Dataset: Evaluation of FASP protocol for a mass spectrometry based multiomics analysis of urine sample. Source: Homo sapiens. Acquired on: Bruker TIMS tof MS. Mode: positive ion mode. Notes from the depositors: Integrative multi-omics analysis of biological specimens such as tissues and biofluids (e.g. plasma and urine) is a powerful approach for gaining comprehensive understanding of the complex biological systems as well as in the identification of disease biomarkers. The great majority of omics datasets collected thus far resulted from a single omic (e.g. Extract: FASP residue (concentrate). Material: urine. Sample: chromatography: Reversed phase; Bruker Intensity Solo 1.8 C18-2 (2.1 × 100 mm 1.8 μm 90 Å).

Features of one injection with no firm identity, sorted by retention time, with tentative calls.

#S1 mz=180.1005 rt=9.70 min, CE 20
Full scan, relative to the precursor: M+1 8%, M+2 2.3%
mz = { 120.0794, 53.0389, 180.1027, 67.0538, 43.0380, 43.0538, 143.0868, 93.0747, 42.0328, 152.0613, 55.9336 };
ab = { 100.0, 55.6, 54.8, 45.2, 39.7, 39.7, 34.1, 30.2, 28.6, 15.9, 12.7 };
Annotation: Precursor loses C2H4O2 to 120.0794. Fragments with one fitting formula: 120.0794 C8H10N+, 67.0538 C5H7+, 43.0538 C3H7+. Commonly read as 120.0794 (phenylalanine immonium), though other structures fit.

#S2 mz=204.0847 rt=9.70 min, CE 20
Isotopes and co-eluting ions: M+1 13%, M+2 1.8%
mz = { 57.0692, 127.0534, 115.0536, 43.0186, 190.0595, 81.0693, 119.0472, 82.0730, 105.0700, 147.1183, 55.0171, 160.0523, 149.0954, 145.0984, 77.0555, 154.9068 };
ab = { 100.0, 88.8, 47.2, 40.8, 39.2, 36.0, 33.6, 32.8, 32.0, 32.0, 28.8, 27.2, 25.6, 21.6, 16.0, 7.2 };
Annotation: Fragments with one fitting formula: 127.0534 C10H7+, 115.0536 C9H7+, 57.0692 C4H9+, 55.0171 C3H3O+.

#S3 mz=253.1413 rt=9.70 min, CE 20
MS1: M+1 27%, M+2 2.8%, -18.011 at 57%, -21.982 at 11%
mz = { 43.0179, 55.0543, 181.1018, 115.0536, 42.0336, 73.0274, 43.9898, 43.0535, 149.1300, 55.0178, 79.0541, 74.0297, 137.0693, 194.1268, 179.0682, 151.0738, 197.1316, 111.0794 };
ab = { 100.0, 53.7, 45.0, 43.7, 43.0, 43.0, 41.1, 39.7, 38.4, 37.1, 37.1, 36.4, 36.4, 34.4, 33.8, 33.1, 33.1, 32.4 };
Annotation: Best ion formula, uncertain: C14H21O4+. A better scan would help confirm this. (p = 0.74).
Assigned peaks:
43.0179 C2H3O+
43.0535 C3H7+
55.0178 C3H3O+
55.0543 C4H7+
73.0274 C3H5O2+
79.0541 C6H7+
111.0794 C7H11O+
115.0536 C9H7+
151.0738 C9H11O2+
179.0682 C10H11O3+ (C4H10O lost)

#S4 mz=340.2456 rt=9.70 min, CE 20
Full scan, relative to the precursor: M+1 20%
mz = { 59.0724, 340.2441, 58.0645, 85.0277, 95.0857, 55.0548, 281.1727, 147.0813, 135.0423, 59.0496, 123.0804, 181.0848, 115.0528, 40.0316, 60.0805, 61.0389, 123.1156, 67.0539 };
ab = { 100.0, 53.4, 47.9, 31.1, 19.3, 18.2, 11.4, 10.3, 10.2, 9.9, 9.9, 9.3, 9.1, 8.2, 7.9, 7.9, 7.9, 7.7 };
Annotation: Best ion formula, uncertain: C19H34NO4+. A better scan would help confirm this. (p = 0.80).
Assigned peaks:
55.0548 C4H7+
58.0645 C3H8N+
59.0496 C3H7O+
60.0805 C3H10N+
67.0539 C5H7+
85.0277 C4H5O2+
95.0857 C7H11+
115.0528 C9H7+
123.0804 C8H11O+
123.1156 C9H15+
135.0423 C8H7O2+
181.0848 C10H13O3+
281.1727 C16H25O4+ (C3H9N lost)
340.2441 C19H34NO4+ precursor

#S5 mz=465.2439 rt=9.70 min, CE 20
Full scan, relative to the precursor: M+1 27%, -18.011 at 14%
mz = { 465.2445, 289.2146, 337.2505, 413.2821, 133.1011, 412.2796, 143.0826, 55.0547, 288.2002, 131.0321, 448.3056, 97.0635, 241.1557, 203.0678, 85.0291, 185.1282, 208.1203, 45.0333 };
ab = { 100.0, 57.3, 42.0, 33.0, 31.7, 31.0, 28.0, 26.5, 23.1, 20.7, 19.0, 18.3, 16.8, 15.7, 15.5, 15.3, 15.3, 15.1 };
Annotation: Best ion formula, uncertain: C25H37O8+.

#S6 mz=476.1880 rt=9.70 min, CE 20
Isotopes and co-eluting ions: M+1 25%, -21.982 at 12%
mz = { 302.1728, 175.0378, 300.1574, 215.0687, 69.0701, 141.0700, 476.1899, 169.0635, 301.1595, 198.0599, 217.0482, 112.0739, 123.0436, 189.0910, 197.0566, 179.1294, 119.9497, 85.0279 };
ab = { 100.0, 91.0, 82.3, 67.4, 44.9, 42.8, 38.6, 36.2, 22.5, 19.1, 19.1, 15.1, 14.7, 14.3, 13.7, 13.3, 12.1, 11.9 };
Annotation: Precursor loses C6H8O6 to 300.1574. Fragments with one fitting formula: 123.0436 C7H7O2+, 85.0279 C4H5O2+.

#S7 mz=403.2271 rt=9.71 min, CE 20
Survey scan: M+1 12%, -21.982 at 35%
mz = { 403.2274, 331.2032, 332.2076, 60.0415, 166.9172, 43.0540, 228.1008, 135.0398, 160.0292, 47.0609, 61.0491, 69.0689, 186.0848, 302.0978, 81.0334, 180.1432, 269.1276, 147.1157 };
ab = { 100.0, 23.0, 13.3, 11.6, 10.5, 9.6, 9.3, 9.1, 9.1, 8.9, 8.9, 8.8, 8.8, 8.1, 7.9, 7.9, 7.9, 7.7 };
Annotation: Fragments with one fitting formula: 147.1157 C11H15+, 81.0334 C5H5O+, 69.0689 C5H9+, 43.0540 C3H7+.

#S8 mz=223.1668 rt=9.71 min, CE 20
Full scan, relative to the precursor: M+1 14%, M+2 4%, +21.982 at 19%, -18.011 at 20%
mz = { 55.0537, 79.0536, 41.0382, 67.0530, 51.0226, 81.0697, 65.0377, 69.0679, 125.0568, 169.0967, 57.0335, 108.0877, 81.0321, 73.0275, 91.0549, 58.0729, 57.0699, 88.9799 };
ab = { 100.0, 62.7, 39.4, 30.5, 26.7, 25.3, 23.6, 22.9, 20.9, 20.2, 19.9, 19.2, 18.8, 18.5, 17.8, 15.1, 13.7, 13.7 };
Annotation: Best ion formula, uncertain: C14H23O2+. (p = 0.68).
Assigned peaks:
41.0382 C3H5+
51.0226 C4H3+
55.0537 C4H7+
57.0335 C3H5O+
57.0699 C4H9+
65.0377 C5H5+
67.0530 C5H7+
73.0275 C3H5O2+
79.0536 C6H7+
81.0321 C5H5O+
81.0697 C6H9+

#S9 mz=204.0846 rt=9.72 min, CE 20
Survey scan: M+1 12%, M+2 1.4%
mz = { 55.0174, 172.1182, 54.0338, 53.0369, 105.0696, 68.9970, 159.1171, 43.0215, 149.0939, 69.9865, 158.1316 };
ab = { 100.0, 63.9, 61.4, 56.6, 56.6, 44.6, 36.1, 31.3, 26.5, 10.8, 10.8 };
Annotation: Best ion formula, uncertain: C8H14NO5+.

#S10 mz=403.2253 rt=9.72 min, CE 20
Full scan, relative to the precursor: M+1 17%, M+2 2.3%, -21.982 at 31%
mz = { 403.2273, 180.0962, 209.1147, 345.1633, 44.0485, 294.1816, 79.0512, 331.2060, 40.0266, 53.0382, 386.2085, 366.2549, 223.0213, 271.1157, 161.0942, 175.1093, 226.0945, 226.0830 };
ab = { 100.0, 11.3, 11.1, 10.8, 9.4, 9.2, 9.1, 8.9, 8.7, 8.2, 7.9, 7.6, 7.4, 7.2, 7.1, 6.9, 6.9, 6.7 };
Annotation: Fragments with one fitting formula: 53.0382 C4H5+.

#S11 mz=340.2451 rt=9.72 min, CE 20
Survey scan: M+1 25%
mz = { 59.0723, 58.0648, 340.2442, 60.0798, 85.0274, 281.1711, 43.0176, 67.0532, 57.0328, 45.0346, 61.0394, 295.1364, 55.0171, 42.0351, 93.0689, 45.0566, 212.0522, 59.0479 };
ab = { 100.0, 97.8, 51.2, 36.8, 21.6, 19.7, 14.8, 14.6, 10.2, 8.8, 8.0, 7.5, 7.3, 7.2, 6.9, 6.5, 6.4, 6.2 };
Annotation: Best ion formula, uncertain: C19H34NO4+. (p = 0.81).
Assigned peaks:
43.0176 C2H3O+
55.0171 C3H3O+
57.0328 C3H5O+
58.0648 C3H8N+
59.0479 C3H7O+
60.0798 C3H10N+
67.0532 C5H7+
85.0274 C4H5O2+
93.0689 C7H9+
340.2442 C19H34NO4+ precursor

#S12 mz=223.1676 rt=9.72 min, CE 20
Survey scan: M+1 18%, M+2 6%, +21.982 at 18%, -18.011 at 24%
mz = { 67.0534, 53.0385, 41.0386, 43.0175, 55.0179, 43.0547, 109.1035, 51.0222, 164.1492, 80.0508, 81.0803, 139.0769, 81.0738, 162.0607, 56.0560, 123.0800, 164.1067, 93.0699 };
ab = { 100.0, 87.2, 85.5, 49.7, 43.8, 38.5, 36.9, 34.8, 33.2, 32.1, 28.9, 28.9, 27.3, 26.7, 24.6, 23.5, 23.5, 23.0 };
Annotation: Best ion formula, uncertain: C14H23O2+. (p = 0.87).
Assigned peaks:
41.0386 C3H5+
43.0175 C2H3O+
43.0547 C3H7+
51.0222 C4H3+
53.0385 C4H5+
55.0179 C3H3O+
67.0534 C5H7+
93.0699 C7H9+
123.0800 C8H11O+

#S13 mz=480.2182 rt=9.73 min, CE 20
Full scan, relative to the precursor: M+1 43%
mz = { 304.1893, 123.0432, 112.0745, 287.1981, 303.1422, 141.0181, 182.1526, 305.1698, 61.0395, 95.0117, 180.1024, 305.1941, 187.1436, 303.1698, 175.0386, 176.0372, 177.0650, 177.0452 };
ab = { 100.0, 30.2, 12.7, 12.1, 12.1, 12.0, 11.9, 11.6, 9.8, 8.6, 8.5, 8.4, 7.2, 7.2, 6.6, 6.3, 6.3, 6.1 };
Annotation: Best ion formula, uncertain: C24H34NO9+. (p = 0.66).
Assigned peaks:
95.0117 C5H3O2+
112.0745 C6H10NO+
123.0432 C7H7O2+
141.0181 C6H5O4+
175.0386 C10H7O3+
182.1526 C11H20NO+
287.1981 C19H27O2+
303.1422 C14H23O7+
304.1893 C18H26NO3+

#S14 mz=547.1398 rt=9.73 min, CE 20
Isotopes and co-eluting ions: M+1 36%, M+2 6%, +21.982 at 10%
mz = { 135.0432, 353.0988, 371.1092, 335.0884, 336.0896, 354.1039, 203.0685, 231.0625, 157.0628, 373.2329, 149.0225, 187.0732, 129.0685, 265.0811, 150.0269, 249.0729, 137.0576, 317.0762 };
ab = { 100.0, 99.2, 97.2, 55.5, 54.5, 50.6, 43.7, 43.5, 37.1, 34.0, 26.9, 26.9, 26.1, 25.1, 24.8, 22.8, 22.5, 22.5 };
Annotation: Best ion formula, uncertain: C26H27O13+. (p = 0.89).
Assigned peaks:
129.0685 C10H9+
135.0432 C8H7O2+
149.0225 C8H5O3+
157.0628 C11H9O+
187.0732 C12H11O2+
203.0685 C12H11O3+
335.0884 C20H15O5+
353.0988 C20H17O6+
371.1092 C20H19O7+

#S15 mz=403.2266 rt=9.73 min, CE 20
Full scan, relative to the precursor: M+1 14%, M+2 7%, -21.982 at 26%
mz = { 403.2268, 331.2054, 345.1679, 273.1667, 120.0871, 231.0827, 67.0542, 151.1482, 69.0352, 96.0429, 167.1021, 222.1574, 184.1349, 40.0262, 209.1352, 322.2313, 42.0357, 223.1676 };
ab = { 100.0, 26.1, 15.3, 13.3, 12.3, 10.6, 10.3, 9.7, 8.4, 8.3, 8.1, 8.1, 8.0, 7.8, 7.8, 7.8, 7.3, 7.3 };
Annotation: Fragments with one fitting formula: 67.0542 C5H7+.

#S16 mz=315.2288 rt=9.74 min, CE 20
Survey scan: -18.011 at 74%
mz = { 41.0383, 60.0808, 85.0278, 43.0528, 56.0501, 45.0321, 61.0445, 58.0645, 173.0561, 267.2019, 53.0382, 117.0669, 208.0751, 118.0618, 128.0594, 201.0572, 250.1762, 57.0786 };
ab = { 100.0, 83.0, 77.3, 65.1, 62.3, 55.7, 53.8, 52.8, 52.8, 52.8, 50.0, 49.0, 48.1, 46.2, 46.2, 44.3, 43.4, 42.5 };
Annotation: Best ion formula, uncertain: C21H31O2+. Much of the strong signal is not assigned to this ion.

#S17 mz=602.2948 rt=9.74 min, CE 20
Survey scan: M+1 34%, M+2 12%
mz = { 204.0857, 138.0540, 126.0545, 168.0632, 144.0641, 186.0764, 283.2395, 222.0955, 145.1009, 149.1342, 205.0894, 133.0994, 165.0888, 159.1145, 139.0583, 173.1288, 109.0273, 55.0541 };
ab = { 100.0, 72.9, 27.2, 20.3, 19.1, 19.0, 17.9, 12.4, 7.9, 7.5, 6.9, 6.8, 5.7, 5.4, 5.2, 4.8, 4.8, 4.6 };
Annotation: Best ion formula, uncertain: C29H48NO10S+. (p = 0.61).
Assigned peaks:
55.0541 C4H7+
109.0273 C6H5O2+
126.0545 C6H8NO2+
133.0994 C10H13+
138.0540 C7H8NO2+
144.0641 C6H10NO3+
145.1009 C11H13+
165.0888 C10H13O2+
204.0857 C8H14NO5+
222.0955 C8H16NO6+
283.2395 C21H31+

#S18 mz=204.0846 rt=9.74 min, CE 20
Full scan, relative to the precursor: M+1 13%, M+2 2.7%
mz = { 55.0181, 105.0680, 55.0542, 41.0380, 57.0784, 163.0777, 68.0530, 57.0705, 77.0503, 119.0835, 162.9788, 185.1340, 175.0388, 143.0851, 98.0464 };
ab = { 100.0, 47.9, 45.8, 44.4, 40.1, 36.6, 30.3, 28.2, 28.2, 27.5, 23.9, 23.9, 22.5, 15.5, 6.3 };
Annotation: Best ion formula, uncertain: C8H14NO5+. Much of the strong signal is not assigned to this ion.

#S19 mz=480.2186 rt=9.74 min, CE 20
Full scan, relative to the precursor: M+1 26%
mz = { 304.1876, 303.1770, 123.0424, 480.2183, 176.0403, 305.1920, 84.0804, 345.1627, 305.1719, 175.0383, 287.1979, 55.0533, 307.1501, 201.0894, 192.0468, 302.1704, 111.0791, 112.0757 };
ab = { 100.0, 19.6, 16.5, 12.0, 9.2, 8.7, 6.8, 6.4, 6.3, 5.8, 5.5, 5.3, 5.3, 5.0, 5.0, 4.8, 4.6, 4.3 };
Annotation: Best ion formula, uncertain: C24H34NO9+. (p = 0.80).
Assigned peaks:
55.0533 C4H7+
84.0804 C5H10N+
111.0791 C7H11O+
112.0757 C6H10NO+
123.0424 C7H7O2+
175.0383 C10H7O3+
201.0894 C13H13O2+
287.1979 C19H27O2+
303.1770 C15H27O6+
304.1876 C18H26NO3+
305.1719 C18H25O4+
480.2183 C24H34NO9+ precursor

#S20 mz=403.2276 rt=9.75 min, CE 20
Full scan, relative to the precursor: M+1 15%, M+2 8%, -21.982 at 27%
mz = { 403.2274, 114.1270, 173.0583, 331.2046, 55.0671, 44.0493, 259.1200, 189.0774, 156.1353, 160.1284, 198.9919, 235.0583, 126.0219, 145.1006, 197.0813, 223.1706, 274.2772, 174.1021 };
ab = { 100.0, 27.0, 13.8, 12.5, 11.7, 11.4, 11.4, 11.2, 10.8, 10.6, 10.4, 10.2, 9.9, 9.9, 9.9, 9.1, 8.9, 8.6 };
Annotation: Fragments with one fitting formula: 145.1006 C11H13+, 114.1270 C7H16N+, 44.0493 C2H6N+.

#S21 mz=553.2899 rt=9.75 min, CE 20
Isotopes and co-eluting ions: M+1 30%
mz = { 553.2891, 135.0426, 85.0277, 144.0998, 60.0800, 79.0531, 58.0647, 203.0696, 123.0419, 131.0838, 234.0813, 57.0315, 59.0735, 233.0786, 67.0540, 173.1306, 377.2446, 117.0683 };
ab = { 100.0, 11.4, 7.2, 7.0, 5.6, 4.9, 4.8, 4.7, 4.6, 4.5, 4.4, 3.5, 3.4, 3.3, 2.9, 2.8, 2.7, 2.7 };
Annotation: Fragments with one fitting formula: 85.0277 C4H5O2+, 79.0531 C6H7+, 67.0540 C5H7+, 60.0800 C3H10N+, 58.0647 C3H8N+. Commonly read as 85.0277 (the acylcarnitine marker), though other structures fit.

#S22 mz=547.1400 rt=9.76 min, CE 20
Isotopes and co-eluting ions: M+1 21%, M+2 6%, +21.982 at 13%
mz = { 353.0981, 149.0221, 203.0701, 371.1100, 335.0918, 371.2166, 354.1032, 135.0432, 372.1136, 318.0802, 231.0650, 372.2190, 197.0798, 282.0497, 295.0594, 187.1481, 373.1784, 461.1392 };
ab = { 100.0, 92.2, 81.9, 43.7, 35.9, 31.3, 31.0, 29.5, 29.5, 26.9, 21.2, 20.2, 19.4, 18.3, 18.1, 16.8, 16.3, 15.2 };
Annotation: Best ion formula, uncertain: C26H27O13+.

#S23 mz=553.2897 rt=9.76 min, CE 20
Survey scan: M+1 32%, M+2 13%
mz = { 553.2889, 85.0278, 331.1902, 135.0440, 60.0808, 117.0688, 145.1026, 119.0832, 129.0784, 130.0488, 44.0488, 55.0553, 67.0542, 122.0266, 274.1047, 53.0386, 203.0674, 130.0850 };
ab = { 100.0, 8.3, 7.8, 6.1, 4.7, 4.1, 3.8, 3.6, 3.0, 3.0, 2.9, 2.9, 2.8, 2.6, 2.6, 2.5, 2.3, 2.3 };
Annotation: Fragments with one fitting formula: 130.0850 C6H12NO2+, 130.0488 C5H8NO3+, 117.0688 C9H9+, 85.0278 C4H5O2+, 67.0542 C5H7+, 60.0808 C3H10N+, 53.0386 C4H5+, 44.0488 C2H6N+. Commonly read as 85.0278 (the acylcarnitine marker), though other structures fit.

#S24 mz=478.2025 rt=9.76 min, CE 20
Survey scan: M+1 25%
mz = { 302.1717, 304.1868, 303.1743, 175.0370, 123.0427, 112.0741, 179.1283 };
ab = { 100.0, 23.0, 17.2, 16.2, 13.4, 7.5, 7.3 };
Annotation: Best ion formula, uncertain: C24H32NO9+.

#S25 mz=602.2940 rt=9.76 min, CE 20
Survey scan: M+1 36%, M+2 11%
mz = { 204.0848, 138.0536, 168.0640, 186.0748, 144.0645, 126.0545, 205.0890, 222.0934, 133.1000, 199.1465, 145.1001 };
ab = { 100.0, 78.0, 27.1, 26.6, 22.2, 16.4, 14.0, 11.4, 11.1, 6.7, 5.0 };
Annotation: Best ion formula, uncertain: C29H48NO10S+. (p = 0.61).
Assigned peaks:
126.0545 C6H8NO2+
133.1000 C10H13+
138.0536 C7H8NO2+
144.0645 C6H10NO3+
145.1001 C11H13+
168.0640 C8H10NO3+
186.0748 C8H12NO4+
199.1465 C15H19+
204.0848 C8H14NO5+
222.0934 C12H16NOS+
